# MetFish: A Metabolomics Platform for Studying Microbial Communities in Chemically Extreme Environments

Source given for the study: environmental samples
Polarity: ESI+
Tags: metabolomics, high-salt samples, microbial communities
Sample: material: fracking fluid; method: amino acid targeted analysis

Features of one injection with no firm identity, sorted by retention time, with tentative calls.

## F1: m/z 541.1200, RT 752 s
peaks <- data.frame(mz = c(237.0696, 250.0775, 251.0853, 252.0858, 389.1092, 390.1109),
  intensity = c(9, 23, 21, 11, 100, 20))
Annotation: Tentative formulas, best first: C20H27N2NaO12P+ (100% of fragment height). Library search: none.

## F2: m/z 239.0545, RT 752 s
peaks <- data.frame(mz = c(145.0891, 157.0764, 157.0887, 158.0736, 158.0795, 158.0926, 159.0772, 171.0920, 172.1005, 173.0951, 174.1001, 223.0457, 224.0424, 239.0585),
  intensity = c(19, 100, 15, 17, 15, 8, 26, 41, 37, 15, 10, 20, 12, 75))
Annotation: By mass alone: 159.0772 C6H11N2O3+, 158.0926 C6H12N3O2+. No confident formula. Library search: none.

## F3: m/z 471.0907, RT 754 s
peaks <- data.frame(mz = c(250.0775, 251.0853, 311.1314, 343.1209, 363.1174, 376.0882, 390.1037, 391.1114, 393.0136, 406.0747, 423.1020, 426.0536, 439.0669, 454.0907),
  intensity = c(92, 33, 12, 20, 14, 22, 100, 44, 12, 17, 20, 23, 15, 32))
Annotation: Mass differences fit CH4O to 439.0669. No confident formula. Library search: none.

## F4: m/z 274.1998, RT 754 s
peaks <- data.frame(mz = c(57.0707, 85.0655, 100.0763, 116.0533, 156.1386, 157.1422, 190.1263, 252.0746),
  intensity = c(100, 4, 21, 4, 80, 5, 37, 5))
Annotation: Ion formula probably C12H29NNaO4+. This ion alone may not settle the call.
Assigned peaks: 57.0707 C4H9+; 85.0655 C5H9O+; 100.0763 C5H10NO+; 156.1386 C9H18NO+

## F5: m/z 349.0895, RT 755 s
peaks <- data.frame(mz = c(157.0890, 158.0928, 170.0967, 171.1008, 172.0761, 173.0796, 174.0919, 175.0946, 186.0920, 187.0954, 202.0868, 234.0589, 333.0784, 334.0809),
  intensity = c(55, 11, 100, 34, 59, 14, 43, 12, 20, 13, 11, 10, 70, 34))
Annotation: No confident formula. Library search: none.

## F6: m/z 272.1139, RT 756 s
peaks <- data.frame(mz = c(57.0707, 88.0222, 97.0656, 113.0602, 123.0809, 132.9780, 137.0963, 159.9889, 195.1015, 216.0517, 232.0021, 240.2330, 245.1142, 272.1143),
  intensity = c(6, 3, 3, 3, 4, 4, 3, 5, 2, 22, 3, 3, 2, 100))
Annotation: Mass differences fit C4H8 to 216.0517. By mass alone: 123.0809 C8H11O+, 113.0602 C6H9O2+, 97.0656 C6H9O+, 57.0707 C4H9+. Tentative formulas, best first: C12H18NO6+ (63% of fragment height). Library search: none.

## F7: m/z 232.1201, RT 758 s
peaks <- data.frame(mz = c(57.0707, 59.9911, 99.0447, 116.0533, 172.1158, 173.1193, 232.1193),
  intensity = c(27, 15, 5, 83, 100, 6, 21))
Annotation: Ion formula probably C11H22NS2+.
Assigned peaks: 57.0707 C4H9+; 59.9911 CH2NS+; 116.0533 C5H10NS+; 172.1158 C9H18NS+ (loss of C2H4S); 232.1193 C11H22NS2+ precursor
Possible structures for C11H21NS2 [M+H]+ (probability): ethenyl N,N-dibutylcarbamodithioate, C=CSC(=S)N(CCCC)CCCC, p=21%; none of these, p=79%

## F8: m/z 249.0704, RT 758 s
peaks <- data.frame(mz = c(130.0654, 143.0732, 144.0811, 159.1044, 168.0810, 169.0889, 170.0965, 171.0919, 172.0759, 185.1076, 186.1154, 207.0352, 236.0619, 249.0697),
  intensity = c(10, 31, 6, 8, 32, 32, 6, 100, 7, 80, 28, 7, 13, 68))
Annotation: Ion formula probably C12H13N2O2S+.
Assigned peaks: 130.0654 C9H8N+; 143.0732 C10H9N+•; 144.0811 C10H10N+; 168.0810 C12H10N+ (loss of H3NO2S); 169.0889 C12H11N+•; 172.0759 C11H10NO+ (loss of CH3NOS); 185.1076 C12H13N2+ (loss of O2S); 236.0619 C11H12N2O2S+•; 249.0697 C12H13N2O2S+ precursor

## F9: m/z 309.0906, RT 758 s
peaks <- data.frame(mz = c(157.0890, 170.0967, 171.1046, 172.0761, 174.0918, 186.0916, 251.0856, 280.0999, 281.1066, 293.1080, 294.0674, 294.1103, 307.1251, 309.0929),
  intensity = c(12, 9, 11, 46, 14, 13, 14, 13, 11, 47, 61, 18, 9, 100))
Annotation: Ion formula probably C14H17N2O4S+.
Assigned peaks: 157.0890 C11H11N+•; 172.0761 C11H10NO+; 186.0916 C12H12NO+; 251.0856 C12H15N2O2S+ (loss of C2H2O2); 294.0674 C13H14N2O4S+•; 309.0929 C14H17N2O4S+ precursor
Possible structures for C14H16N2O4S [M+H]+ (probability): CN(C)c1cccc2c(S(=O)(=O)NCC(=O)O)cccc12, p=50%; none of these, p=50%

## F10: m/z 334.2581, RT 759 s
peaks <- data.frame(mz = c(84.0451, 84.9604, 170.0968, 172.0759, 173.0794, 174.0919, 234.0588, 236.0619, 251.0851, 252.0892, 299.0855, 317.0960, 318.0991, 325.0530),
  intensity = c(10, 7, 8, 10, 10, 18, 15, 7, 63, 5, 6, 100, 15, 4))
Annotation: By mass alone: 84.0451 C4H6NO+. No confident formula. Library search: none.

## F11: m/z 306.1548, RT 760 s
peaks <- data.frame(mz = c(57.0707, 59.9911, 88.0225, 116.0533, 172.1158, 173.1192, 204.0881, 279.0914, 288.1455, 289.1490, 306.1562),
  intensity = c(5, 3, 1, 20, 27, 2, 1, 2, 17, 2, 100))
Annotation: Mass differences fit H2O to 288.1455. By mass alone: 57.0707 C4H9+. No confident formula. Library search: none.

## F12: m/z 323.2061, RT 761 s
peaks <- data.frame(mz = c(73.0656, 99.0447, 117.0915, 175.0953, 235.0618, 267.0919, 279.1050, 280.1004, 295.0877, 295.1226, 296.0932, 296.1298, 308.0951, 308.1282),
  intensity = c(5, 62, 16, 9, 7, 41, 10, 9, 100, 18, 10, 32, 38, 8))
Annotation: By mass alone: 117.0915 C6H13O2+, 99.0447 C5H7O2+, 73.0656 C4H9O+. No confident formula. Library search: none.

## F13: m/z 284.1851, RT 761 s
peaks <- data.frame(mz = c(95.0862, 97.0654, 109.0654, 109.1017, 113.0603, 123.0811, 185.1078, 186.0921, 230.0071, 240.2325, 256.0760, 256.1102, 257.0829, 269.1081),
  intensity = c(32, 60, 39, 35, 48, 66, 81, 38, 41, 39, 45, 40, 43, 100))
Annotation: By mass alone: 123.0811 C8H11O+, 113.0603 C6H9O2+, 109.1017 C8H13+, 109.0654 C7H9O+, 97.0654 C6H9O+, 95.0862 C7H11+. No confident formula. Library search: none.

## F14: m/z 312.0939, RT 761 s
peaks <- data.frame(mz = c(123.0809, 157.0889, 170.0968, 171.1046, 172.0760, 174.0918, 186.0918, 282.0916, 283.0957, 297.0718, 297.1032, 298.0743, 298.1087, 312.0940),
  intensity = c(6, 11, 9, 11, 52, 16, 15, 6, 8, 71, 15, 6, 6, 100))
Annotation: Tentative formulas, best first: C14H19ClN3OS+ (55% of fragment height). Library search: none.

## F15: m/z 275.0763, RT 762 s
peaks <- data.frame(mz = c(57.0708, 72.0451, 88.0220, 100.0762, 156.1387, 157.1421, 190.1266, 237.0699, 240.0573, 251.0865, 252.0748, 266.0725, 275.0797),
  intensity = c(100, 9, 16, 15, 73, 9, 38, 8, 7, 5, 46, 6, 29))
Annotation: By mass alone: 100.0762 C5H10NO+, 72.0451 C3H6NO+, 57.0708 C4H9+. No confident formula. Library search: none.

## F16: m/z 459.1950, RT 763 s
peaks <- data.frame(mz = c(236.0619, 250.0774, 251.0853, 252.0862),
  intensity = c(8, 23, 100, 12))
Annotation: Tentative formulas, best first: C24H31N2O5S+ (69% of fragment height). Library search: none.

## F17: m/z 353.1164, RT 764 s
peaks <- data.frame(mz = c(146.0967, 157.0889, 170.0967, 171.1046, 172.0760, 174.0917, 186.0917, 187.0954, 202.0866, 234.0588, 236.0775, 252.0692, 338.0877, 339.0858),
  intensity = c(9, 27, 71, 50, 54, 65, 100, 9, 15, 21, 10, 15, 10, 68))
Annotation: Probably not a sample metabolite as such: calcium adduct ion, CaC12H26N2O5Cl+.

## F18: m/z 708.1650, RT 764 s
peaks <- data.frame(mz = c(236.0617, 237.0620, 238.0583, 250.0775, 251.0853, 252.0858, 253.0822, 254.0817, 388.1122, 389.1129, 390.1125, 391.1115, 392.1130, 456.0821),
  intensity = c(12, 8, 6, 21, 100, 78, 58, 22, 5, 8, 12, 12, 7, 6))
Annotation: Tentative formulas, best first: C37H30N3O10S+ (97% of fragment height). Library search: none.

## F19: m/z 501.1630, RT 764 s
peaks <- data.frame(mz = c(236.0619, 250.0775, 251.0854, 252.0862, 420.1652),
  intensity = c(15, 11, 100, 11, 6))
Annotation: [2M+H]+ of C12H14N2O2S, probably Dansylamide, CN(C)c1cccc2c(S(N)(=O)=O)cccc12. This ion alone may not settle the call.
Assigned peaks: 236.0619 C11H12N2O2S+•; 250.0775 C12H14N2O2S+•; 251.0854 C12H15N2O2S+

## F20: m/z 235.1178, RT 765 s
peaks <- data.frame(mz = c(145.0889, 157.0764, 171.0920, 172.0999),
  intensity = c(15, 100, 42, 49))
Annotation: By mass alone: 157.0764 C10H9N2+. No confident formula. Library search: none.

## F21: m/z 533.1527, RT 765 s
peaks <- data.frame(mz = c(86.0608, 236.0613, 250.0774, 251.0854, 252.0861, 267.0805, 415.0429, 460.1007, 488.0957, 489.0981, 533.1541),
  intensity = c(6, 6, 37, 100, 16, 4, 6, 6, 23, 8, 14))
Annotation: Mass differences fit C2H7N to 488.0957. By mass alone: 86.0608 C4H8NO+. No confident formula. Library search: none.

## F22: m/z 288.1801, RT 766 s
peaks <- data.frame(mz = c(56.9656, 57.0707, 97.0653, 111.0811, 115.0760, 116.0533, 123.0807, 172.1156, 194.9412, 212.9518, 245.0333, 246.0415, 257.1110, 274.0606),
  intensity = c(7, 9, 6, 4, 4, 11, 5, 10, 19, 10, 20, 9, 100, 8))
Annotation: By mass alone: 97.0653 C6H9O+, 57.0707 C4H9+. No confident formula. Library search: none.

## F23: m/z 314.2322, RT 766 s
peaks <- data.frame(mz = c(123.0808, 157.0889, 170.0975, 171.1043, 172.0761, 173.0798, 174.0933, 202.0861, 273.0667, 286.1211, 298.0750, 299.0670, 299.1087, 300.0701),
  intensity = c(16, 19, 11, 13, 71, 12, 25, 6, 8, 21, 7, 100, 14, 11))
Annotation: No confident formula. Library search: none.

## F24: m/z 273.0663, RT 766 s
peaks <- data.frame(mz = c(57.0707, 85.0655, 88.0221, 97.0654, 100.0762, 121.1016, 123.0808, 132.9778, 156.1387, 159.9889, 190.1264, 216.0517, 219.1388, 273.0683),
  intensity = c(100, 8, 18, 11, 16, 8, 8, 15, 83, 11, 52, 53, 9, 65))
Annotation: By mass alone: 100.0762 C5H10NO+, 85.0655 C5H9O+, 57.0707 C4H9+. No confident formula. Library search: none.

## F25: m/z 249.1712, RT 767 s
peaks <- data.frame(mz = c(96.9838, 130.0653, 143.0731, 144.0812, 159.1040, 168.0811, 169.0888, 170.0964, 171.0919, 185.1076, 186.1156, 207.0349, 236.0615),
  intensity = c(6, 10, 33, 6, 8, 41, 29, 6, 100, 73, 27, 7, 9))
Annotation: Tentative formulas, best first: C13H21N4O+ (60% of fragment height). If right, neutral C13H20N4O, [M+H]+. Assuming C13H21N4O+: main product ions: 185.1076 C12H13N2+, 144.0812 C10H10N+, 130.0653 C9H8N+. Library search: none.

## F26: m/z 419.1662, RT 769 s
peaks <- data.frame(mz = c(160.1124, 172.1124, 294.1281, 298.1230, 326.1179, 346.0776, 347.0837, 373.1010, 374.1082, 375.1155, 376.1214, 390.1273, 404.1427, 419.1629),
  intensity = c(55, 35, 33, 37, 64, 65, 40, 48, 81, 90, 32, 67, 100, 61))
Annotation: By mass alone: 172.1124 C12H14N+, 160.1124 C11H14N+. No confident formula. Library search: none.

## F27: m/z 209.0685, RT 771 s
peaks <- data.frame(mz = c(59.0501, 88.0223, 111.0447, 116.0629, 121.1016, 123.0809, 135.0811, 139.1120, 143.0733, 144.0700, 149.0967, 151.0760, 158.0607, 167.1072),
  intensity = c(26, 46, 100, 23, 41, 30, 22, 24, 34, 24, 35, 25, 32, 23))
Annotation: By mass alone: 135.0811 C9H11O+, 59.0501 C3H7O+. No confident formula. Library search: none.

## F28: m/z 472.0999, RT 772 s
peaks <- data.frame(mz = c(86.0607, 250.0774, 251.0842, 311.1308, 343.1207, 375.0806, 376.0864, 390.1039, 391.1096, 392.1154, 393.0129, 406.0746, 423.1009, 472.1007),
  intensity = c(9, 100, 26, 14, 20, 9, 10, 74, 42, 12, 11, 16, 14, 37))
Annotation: Likely metal adduct ion.

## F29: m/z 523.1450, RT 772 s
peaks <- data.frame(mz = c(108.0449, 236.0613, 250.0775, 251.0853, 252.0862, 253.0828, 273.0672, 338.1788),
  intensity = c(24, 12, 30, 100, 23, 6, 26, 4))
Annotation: Tentatively Dansylamide, CN(C)c1cccc2c(S(N)(=O)=O)cccc12 (C12H14N2O2S, [2M+Na]+). This ion alone may not settle the call.
Assigned peaks: 108.0449 C6H6NO+; 253.0828 C10H18N2NaS2+
